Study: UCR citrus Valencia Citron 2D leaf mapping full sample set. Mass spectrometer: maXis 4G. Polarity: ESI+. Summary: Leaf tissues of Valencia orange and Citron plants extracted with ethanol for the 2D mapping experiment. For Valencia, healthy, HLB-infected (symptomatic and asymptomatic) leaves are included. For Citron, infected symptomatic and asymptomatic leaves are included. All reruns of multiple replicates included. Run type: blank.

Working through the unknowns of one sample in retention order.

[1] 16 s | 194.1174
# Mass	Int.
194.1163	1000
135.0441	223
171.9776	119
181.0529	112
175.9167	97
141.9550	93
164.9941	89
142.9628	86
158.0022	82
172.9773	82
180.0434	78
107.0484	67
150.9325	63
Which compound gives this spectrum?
Precursor loses C3H9N to 135.0441. Assigned ions: 135.0441 C8H7O2+, 107.0484 C7H7O+. Ion formula probably C11H16NO2+.

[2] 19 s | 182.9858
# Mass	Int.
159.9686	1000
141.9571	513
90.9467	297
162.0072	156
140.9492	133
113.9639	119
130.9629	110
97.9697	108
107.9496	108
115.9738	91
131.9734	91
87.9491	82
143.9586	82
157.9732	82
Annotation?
Likely inorganic or metal-containing ion.

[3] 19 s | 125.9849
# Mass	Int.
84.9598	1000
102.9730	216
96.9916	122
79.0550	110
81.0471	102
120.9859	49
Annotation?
Reads as calcium adduct ion (CaC3H4NO2+).

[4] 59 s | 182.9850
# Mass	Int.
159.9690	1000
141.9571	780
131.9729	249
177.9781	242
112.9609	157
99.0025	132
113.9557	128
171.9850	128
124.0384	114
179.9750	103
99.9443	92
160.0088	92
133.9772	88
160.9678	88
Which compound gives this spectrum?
Likely inorganic or metal-containing ion.

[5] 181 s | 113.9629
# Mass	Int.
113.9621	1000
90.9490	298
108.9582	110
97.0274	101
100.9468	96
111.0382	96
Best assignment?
Reads as iron adduct ion (FeC2H4NO+). A better scan would help confirm this.

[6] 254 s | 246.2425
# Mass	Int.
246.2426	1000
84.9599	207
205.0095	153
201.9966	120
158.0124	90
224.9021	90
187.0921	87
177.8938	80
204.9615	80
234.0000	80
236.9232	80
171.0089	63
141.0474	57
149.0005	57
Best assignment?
Ion formula probably C14H32NO2+. A better scan would help confirm this.

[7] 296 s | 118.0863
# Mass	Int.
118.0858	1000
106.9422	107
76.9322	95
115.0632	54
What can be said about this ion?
Ion formula probably C5H12NO2+.

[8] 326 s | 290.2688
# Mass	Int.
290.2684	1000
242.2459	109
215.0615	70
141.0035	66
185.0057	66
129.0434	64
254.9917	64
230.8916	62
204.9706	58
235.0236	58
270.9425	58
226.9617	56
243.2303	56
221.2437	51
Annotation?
Ion formula probably C16H36NO3+.

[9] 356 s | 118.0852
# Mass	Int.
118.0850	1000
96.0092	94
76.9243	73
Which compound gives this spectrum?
Ion formula probably C5H12NO2+.

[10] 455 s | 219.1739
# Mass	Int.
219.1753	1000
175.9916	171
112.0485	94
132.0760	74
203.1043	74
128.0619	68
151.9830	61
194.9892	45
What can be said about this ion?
Ion formula probably C15H23O+. A better scan would help confirm this.

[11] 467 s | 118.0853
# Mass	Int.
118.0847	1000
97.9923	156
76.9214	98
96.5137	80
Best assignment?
Ion formula probably C5H12NO2+. A better scan would help confirm this.

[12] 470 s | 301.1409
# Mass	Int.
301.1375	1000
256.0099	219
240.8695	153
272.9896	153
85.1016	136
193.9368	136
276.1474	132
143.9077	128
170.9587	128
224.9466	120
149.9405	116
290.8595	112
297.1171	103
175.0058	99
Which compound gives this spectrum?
Ion formula probably C16H22NaO4+. A better scan would help confirm this. Some main peaks are unassigned, so the spectrum may be mixed.

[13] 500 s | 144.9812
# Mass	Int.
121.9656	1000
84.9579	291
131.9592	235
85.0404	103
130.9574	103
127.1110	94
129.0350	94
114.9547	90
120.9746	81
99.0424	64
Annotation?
Ion formula probably C2H7ClO3P+. A better scan would help confirm this. Some main peaks are unassigned, so the spectrum may be mixed.

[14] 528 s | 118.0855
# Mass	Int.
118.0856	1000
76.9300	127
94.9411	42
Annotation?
Ion formula probably C5H12NO2+. A better scan would help confirm this.

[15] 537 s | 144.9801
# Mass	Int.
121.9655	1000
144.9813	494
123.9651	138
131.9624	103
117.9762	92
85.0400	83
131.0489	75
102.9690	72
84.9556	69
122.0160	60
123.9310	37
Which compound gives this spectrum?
Likely inorganic or metal-containing ion.

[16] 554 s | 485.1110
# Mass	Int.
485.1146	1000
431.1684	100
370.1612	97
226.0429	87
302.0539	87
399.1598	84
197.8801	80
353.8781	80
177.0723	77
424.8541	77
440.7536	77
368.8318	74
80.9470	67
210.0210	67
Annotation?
Ion formula probably C23H21F3N2NaO3S+. This ion alone may not settle the call.

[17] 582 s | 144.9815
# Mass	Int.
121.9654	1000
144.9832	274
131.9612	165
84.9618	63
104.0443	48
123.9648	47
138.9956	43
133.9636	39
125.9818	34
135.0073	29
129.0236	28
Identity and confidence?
Likely inorganic or metal-containing ion.

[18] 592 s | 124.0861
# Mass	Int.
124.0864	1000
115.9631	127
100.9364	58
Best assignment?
Ion formula probably C6H10N3+. A better scan would help confirm this.

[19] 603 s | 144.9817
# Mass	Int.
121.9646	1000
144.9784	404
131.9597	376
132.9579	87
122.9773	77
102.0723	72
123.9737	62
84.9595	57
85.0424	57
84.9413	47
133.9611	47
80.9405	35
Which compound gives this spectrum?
Likely inorganic or metal-containing ion.

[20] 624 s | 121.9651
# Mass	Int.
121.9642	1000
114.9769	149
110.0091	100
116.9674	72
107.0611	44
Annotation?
Likely inorganic or metal-containing ion. A better scan would help confirm this.

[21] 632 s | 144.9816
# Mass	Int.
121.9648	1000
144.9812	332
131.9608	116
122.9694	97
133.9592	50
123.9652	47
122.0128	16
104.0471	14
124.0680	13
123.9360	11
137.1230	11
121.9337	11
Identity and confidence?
Likely inorganic or metal-containing ion.

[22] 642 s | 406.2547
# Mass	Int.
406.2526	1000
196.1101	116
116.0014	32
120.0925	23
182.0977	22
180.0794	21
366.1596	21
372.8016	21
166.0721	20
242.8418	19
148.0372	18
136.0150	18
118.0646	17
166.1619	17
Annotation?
Ion formula C30H32N+; adduct and structure open. A better scan would help confirm this.

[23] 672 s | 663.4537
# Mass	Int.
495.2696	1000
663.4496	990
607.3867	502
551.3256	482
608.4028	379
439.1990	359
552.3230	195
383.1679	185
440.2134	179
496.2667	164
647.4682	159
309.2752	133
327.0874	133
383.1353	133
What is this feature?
Precursor loses C4H8 to 607.3867. Ion formula C42H64O4P+; adduct and structure open. A better scan would help confirm this.

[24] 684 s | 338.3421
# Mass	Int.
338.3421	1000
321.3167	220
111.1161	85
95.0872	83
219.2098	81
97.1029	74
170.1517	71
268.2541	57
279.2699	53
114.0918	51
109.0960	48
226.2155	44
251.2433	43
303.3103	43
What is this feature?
Precursor loses NH3 to 321.3167, C3H9N to 279.2699. Fragments: 321.3167 C22H41O+, 114.0918 C6H12NO+, 111.1161 C8H15+. C22H44NO+; most likely C22H43NO as [M+H]+. No structure assigned.

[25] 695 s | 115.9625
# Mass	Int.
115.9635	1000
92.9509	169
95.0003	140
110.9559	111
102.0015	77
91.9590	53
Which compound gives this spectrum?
Likely inorganic or metal-containing ion. A better scan would help confirm this.

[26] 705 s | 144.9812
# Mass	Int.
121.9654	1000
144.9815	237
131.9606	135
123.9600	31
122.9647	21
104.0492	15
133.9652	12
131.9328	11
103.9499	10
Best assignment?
Likely inorganic or metal-containing ion.

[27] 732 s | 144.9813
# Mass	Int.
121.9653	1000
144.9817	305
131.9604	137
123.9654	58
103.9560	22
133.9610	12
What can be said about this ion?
Likely inorganic or metal-containing ion.

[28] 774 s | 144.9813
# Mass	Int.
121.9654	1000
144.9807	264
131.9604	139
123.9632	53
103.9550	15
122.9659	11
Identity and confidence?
Likely inorganic or metal-containing ion.

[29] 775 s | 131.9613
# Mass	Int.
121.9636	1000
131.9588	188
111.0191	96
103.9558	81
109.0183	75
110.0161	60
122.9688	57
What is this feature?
Likely inorganic or metal-containing ion. A better scan would help confirm this.
